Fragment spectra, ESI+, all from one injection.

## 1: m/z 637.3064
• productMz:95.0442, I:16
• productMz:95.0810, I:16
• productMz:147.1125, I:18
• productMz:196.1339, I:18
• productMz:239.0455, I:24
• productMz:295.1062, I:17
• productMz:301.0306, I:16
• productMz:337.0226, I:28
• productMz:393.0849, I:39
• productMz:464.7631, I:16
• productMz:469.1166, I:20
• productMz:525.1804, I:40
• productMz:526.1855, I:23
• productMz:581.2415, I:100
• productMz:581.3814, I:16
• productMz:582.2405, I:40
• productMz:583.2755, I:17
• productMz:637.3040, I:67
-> Losses from the precursor: 3 H2O to 583.2755, C4H8 to 581.2415. Formula: undetermined. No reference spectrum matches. Observed at 8.6 min.

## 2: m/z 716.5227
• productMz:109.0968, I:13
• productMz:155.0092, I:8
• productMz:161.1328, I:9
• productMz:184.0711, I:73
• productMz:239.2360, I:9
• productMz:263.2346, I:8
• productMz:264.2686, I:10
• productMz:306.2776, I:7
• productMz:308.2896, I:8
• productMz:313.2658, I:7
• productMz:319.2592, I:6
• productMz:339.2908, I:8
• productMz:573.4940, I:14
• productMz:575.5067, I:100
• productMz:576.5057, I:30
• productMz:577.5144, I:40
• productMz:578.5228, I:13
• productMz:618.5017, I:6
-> Ion formula C39H75NO8P+; adduct and structure open. Class: Glycerophospholipids. Confidence 0.99. Observed at 8.7 min.
Peaks:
- 155.0092 C3H8O5P+
- 161.1328 C12H17+
- 239.2360 C16H31O+
- 263.2346 C18H31O+
- 264.2686 C18H34N+
- 306.2776 C20H36NO+
- 319.2592 C21H35O2+
- 576.5057 C33H71NO4P+ (C6H4O4 lost)
- 577.5144 C37H69O4+ (C2H6NO4P lost)

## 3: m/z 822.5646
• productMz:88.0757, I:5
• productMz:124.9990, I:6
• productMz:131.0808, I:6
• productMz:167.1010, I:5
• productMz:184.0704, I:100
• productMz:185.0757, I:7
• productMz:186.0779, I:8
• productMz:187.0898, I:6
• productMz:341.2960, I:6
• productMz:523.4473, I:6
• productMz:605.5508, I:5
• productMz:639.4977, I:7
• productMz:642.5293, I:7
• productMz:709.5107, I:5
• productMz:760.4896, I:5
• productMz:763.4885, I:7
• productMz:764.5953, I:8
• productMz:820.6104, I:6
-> Tentative composition C46H81NO9P+. Observed at 9.5 min.

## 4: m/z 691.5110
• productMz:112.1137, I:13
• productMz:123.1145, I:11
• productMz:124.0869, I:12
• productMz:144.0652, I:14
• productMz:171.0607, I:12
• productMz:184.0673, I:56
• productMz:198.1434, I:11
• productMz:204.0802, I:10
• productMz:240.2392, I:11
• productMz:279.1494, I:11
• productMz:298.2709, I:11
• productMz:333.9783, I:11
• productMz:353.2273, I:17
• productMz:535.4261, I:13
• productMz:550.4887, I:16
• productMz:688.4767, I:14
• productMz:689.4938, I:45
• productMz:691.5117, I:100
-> Losses from the precursor: C2H8NO4P to 550.4887. Fragments with one fitting formula: 144.0652 C6H10NO3+. Formula: undetermined. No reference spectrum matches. Observed at 9.5 min.

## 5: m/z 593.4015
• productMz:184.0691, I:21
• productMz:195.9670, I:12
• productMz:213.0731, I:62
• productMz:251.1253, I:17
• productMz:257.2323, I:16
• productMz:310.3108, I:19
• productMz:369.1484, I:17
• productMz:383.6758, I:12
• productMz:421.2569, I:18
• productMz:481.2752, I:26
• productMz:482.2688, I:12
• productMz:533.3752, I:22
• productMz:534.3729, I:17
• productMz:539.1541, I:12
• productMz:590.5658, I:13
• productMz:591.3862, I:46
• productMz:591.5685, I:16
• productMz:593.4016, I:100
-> Ion formula C32H58NaO8+; adduct and structure open. A better scan would help confirm this. Observed at 10.1 min.

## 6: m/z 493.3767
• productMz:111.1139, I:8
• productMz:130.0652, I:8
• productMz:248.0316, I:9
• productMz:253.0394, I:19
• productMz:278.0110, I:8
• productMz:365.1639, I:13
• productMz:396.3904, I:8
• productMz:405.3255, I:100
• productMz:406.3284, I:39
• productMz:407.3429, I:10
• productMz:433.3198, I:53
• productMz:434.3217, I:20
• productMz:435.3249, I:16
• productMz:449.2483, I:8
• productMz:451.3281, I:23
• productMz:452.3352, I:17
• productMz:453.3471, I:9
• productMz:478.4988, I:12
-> Losses from the precursor: C3H6 to 451.3281. Fragments with one fitting formula: 130.0652 C9H8N+. Formula: undetermined. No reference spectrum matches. Observed at 10.4 min.

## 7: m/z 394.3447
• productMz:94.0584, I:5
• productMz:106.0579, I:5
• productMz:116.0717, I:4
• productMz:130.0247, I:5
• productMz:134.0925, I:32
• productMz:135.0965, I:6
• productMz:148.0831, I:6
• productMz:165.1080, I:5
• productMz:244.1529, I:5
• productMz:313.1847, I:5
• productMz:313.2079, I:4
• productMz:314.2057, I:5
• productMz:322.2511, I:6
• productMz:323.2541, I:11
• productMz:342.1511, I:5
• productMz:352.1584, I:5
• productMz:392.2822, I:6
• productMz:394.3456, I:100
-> Ion formula C28H44N+; adduct and structure open. A better scan would help confirm this. Observed at 10.6 min.

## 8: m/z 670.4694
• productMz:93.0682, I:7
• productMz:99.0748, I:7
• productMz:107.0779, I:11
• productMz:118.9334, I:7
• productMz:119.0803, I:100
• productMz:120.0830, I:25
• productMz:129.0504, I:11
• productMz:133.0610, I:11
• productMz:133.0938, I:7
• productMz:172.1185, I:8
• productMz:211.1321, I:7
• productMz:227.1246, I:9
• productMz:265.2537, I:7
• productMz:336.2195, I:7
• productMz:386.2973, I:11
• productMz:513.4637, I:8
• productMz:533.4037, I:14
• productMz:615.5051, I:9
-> Tentative composition C40H64NO7+. The call may need more than this one scan. Observed at 10.6 min.

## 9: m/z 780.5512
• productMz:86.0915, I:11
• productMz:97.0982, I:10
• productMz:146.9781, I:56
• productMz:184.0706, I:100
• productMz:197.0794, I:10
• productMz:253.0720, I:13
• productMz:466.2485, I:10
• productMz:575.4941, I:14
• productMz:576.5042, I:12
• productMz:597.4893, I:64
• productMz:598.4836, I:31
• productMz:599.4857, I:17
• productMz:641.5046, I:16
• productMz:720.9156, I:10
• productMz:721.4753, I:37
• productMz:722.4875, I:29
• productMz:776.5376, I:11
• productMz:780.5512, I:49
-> Tentative composition C42H80NNaO8P+. Class: Glycerophospholipids. Confidence 0.90. Observed at 11.1 min.
Peaks:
- 466.2485 C19H42NNaO8P+
- 597.4893 C39H65O4+ (C3H15NNaO4P lost)
- 721.4753 C39H71NaO8P+ (C3H9N lost)
- 780.5512 C42H80NNaO8P+ (precursor)

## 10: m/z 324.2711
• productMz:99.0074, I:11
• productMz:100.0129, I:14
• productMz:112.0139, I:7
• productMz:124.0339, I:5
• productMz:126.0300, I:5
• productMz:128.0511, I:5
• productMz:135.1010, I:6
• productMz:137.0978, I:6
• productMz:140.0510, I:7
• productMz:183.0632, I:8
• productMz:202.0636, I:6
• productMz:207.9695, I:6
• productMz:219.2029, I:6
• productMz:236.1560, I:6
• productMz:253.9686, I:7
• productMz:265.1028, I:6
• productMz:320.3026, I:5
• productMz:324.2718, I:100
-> Fragments with one fitting formula: 135.1010 C6H15O3+, 99.0074 C4H3O3+. Formula: undetermined. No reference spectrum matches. Observed at 11.2 min.

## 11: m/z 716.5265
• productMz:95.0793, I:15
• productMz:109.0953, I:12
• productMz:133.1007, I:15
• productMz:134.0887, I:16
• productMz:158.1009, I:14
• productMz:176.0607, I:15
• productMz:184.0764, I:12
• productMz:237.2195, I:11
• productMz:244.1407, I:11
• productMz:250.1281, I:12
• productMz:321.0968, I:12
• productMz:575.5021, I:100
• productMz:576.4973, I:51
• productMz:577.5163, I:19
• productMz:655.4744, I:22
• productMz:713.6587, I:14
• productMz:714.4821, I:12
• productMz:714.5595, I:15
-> Ion formula C39H75NO8P+; adduct and structure open. Class: Glycerophospholipids. A better scan would help confirm this. Confidence 0.93. Observed at 11.4 min.
Peaks:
- 133.1007 C10H13+
- 237.2195 C16H29O+
- 575.5021 C37H67O4+ (C2H8NO4P lost)
- 576.4973 C36H66NO4+ (C3H9O4P lost)
- 577.5163 C37H69O4+ (C2H6NO4P lost)

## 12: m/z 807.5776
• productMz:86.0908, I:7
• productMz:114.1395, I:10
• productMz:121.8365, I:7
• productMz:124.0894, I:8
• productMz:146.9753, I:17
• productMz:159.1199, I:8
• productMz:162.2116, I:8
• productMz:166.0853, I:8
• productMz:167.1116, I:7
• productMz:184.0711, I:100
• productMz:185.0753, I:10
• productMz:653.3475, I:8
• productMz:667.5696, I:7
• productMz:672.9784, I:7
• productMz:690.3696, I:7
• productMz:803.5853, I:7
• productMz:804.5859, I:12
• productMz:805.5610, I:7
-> Tentative composition C46H81NO8P+. What was isolated is the M+1 isotope of that ion. Confidence 0.60. Observed at 11.5 min.

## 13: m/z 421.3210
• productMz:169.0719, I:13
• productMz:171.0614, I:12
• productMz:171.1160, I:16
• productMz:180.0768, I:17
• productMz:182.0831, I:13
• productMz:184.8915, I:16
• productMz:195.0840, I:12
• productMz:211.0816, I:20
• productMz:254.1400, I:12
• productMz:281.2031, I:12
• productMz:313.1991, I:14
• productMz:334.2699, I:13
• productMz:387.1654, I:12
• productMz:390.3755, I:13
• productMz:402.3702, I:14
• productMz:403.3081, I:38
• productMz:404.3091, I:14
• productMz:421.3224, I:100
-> Losses from the precursor: H2O to 403.3081. Formula: undetermined. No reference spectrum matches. Observed at 11.6 min.

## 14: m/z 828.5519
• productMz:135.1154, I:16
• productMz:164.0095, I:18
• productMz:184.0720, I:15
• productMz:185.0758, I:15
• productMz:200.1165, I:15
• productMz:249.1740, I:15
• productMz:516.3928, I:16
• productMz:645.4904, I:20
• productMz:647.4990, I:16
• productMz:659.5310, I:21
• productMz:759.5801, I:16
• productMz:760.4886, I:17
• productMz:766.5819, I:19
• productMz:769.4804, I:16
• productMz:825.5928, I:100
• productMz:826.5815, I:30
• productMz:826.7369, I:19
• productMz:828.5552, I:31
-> Tentative composition C48H79NO8P+. A better scan would help confirm this. Observed at 11.7 min.

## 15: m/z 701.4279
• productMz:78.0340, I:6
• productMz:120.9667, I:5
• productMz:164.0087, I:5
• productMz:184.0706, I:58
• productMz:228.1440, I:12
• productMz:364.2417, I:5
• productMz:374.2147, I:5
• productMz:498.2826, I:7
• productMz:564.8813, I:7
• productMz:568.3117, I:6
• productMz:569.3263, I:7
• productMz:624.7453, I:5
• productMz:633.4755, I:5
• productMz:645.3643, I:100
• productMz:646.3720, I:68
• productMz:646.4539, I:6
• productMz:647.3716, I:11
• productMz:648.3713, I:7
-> Losses from the precursor: C4H8 to 645.3643. Fragments with one fitting formula: 78.0340 C5H4N+. Formula: undetermined. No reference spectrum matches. Observed at 11.9 min.

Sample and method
Study organism: Homo sapiens
Instrument: maXis
Preparation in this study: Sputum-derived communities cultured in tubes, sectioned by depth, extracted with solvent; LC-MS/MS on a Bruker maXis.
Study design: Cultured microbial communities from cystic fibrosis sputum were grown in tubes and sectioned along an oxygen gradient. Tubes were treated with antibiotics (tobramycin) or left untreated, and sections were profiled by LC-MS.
Treatment: tobramycin
Material: sputum culture section
Study: 3D WinCF Tubes
